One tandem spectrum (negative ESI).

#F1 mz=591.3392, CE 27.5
69.0093 1 / 69.9462 1 / 72.9929 2 / 75.0087 100 = C2H3O3-.
-> Best ion formula, uncertain: C29H51O12-. Estimated probability 0.51.

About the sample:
Study organism: Sagittaria trifolia
MS platform: Q Exactive
Dataset: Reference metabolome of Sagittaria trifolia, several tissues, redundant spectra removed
